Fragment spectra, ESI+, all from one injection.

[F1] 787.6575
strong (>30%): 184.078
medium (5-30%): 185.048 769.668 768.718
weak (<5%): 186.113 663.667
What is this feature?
Ion formula probably C45H90N2O6P+. What was isolated is the M+2 isotope of that ion. RT 1346 s.

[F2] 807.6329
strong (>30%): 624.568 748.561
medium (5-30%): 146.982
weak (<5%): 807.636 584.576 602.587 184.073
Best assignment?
A weak lead: SM 40:2;O2, C45H89N2O6P, [M+Na]+. Confidence 0.51. RT 1347 s.
Peak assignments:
  146.982 C2H5NaO4P+
  748.561 C42H80NNaO6P+ (loss of C3H9N)
  807.636 C45H89N2NaO6P+ (precursor)

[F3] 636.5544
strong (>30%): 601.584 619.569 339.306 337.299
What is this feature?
Ion formula probably C39H74NO5+. This scan alone may not settle the call. Much of the strong signal is not assigned to this ion. RT 1351 s.

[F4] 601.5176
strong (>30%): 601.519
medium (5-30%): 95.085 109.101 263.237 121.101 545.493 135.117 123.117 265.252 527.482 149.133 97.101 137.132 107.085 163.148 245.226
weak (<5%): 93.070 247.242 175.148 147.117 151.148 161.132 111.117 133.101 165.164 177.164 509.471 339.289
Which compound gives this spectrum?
Ion formula probably C39H69O4+. Confidence 0.85. RT 1351 s.
Peak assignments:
  93.070 C7H9+
  95.085 C7H11+
  97.101 C7H13+
  107.085 C8H11+
  109.101 C8H13+
  111.117 C8H15+
  121.101 C9H13+
  123.117 C9H15+
  133.101 C10H13+
  135.117 C10H15+
  137.132 C10H17+
  147.117 C11H15+
  149.133 C11H17+
  151.148 C11H19+
  161.132 C12H17+
  163.148 C12H19+
  165.164 C12H21+
  175.148 C13H19+
  177.164 C13H21+
  245.226 C18H29+
  247.242 C18H31+
  263.237 C18H31O+
  265.252 C18H33O+
  339.289 C21H39O3+
  509.471 C36H61O+ (loss of C3H8O3)
  527.482 C36H63O2+ (loss of C3H6O2)
  545.493 C36H65O3+ (loss of C3H4O)
  601.519 C39H69O4+ (precursor)

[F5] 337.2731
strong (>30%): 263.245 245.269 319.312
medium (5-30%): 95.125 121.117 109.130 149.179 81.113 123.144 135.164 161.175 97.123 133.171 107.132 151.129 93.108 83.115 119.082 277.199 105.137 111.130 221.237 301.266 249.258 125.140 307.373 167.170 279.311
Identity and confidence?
Ion formula probably C21H37O3+. This scan alone may not settle the call. Much of the strong signal is not assigned to this ion. RT 1354 s.

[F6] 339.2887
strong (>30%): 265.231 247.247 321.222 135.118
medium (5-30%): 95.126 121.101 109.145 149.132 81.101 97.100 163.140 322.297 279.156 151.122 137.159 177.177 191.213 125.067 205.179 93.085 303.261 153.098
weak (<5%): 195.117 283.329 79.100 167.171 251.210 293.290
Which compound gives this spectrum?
Small ions: 149.132 C11H17+, 121.101 C9H13+. RT 1355 s.

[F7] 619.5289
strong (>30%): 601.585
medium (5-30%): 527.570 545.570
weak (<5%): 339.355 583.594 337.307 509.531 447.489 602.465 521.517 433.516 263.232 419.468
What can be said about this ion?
Reads as inorganic or metal-containing ion. Confidence 0.80. RT 1355 s.

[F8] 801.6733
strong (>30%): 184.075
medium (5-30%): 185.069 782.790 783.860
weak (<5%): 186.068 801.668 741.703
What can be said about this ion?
A weak lead: SM 41:2;O2, C46H91N2O6P, [M+H]+. What was isolated is the M+2 isotope of that ion. Confidence 0.69. RT 1360 s.

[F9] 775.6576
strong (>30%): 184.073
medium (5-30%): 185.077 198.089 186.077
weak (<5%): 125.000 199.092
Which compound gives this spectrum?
A weak lead: SM 39:1;O2, C44H89N2O6P, [M+H]+. What was isolated is the M+2 isotope of that ion. Confidence 0.65. RT 1363 s.

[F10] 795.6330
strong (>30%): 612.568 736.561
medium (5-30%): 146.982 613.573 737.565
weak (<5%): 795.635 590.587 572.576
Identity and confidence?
Likely formula C44H89N2O6P ([M+Na]+, ion C44H89N2NaO6P+). Confidence 0.78. RT 1364 s.
Peak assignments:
  146.982 C2H5NaO4P+
  736.561 C41H80NNaO6P+ (loss of C3H9N)
  795.635 C44H89N2NaO6P+ (precursor)

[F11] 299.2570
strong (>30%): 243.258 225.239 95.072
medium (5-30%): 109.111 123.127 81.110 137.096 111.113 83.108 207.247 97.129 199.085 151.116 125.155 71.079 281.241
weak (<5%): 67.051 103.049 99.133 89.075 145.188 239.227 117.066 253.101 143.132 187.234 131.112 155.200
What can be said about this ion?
Ion formula probably C18H35O3+. This scan alone may not settle the call. Much of the strong signal is not assigned to this ion. RT 1366 s.

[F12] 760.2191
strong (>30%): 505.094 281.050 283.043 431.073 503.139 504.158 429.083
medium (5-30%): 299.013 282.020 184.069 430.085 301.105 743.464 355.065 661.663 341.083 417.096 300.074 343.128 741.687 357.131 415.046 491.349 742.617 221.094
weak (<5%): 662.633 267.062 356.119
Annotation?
Reads as siloxane background ion. This scan alone may not settle the call. Confidence 0.93. RT 1370 s.

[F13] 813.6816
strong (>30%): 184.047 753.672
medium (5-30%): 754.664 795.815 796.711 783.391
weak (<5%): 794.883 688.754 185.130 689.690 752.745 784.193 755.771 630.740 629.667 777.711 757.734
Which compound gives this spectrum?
The ion is C47H94N2O6P+. This scan alone may not settle the call. RT 1371 s.

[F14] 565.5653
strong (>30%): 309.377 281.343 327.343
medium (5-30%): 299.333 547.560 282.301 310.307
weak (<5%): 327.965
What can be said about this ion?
Ion formula probably C36H73N2O2+. This scan alone may not settle the call. Much of the strong signal is not assigned to this ion. RT 1374 s.

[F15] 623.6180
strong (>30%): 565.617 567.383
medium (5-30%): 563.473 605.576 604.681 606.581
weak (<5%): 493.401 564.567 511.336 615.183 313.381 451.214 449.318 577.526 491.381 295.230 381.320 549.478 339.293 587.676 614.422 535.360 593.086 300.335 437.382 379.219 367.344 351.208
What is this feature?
Reads as inorganic or metal-containing ion. This scan alone may not settle the call. Confidence 0.78. RT 1376 s.

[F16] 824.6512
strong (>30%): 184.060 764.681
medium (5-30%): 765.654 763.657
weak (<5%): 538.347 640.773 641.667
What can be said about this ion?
Likely formula C48H92NO8P ([M+H-H2O]+, ion C48H91NO7P+). This scan alone may not settle the call. Confidence 0.73. RT 1378 s.
Peak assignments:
  184.060 C8H10NO4+
  765.654 C47H90O5P+ (loss of CHNO2)

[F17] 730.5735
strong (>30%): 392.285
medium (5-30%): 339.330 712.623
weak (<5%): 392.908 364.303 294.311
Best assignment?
Ion formula probably C41H81NO7P+. Confidence 0.72. RT 1381 s.

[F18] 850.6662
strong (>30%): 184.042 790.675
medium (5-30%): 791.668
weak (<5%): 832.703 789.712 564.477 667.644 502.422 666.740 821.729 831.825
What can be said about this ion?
Ion formula probably C50H93NO7P+. RT 1386 s.

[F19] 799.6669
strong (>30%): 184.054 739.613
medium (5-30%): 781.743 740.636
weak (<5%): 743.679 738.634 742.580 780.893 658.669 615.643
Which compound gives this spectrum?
Ion formula probably C46H92N2O6P+. This scan alone may not settle the call. RT 1388 s.

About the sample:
MS platform: LTQ Velos ETD
Study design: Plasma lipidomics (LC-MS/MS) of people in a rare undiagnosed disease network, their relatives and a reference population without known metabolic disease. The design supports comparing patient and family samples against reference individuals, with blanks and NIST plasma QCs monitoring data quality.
Run type: pooled QC
Method: LC-MS/MS lipidomics positive mode
Study: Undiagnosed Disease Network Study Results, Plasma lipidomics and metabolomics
